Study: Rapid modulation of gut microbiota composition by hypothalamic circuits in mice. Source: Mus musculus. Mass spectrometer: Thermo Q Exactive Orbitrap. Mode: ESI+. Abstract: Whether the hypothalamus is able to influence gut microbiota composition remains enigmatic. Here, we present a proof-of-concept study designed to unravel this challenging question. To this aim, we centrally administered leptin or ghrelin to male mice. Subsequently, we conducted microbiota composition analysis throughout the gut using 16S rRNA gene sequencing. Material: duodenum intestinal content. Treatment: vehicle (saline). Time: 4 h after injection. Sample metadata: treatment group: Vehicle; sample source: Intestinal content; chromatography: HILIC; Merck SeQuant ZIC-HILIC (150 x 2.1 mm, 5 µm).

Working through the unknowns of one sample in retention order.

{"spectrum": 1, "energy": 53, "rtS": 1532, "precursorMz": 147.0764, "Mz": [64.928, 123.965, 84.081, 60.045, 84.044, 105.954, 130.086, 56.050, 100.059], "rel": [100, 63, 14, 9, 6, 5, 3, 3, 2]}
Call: The ion is C5H11N2O3+. Much of the strong signal is not assigned to this ion. The spectrum may be mixed.

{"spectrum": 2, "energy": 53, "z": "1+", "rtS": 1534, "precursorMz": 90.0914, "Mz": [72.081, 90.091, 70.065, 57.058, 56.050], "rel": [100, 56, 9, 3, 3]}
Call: Likely Dimethylethanolamine, CN(C)CCO (C4H11NO, [M+H]+). Class: Organonitrogen compounds.
Candidates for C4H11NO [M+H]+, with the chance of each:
- Dimethylethanolamine, CN(C)CCO 0.77
- not listed 0.23
Peaks:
- 72.081 C4H10N+
- 90.091 C4H12NO+ (precursor)

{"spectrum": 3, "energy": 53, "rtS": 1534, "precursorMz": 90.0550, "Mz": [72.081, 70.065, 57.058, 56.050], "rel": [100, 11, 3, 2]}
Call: The ion is C3H8NO2+. Much of the strong signal is not assigned to this ion. The spectrum may be mixed.

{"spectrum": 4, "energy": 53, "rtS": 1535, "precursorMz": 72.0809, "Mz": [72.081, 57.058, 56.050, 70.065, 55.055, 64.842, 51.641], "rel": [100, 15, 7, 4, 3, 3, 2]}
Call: The ion is C4H10N+.
Peaks:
- 55.055 C4H7+
- 56.050 C3H6N+
- 72.081 C4H10N+ (precursor)

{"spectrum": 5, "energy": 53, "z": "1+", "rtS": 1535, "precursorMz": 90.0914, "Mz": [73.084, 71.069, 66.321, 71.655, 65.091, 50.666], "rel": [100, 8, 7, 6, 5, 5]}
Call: Ion formula probably C4H12NO+. A better scan would help confirm this. Much of the strong signal is not assigned to this ion.

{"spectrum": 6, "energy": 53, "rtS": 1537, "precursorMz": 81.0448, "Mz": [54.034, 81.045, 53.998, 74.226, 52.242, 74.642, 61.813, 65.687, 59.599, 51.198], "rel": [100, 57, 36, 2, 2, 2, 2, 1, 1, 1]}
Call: Ion C4H5N2+, likely [M+H]+ of C4H4N2; structure open.
Candidates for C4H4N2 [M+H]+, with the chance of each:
- Pyrimidine, c1cncnc1 0.29
- Pyridazine, c1ccnnc1 0.07
- Pyrazine, c1cnccn1 0.07
- not listed 0.57
Peaks:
- 54.034 C3H4N+
- 81.045 C4H5N2+ (precursor)

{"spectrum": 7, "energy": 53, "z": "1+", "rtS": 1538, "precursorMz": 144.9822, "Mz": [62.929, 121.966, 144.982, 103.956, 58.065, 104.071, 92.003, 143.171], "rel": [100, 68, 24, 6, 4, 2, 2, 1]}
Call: Likely inorganic or metal-containing ion.

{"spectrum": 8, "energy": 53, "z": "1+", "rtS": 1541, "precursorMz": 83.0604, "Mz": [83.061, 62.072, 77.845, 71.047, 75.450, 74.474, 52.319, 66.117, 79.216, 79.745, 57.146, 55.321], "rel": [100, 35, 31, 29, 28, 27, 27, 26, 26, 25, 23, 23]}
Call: The ion is C4H7N2+. A better scan would help confirm this. Much of the strong signal is not assigned to this ion.
